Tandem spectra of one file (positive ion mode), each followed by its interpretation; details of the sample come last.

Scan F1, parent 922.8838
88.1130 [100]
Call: Ion formula probably C58H116NO6+. Likely class: Glycerolipids. Confidence 0.81. Observed at 20.0 min. CE 25.

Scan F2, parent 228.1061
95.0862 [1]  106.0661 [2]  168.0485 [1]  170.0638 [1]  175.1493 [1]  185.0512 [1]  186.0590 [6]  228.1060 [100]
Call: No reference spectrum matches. No confident formula. Losses from the precursor: C3H6 to 186.0590. Small ions: 106.0661 C7H8N+, 95.0862 C7H11+. Observed at 20.1 min. CE 25.

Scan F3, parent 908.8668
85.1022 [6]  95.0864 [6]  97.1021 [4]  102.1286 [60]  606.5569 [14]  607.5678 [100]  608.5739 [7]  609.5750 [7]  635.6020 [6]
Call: The ion is C57H114NO6+. Observed at 20.1 min. CE 25.

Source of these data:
Organism: Mus musculus
Acquired on: Thermo Q Exactive Plus Orbitrap
Study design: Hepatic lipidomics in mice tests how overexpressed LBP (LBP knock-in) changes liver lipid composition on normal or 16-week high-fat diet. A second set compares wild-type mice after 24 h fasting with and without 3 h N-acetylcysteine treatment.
Genotype: wild type
Time: 16 weeks
Treatment: high-fat diet
Method: positive mode, reversed phase C18
Material: liver
Project: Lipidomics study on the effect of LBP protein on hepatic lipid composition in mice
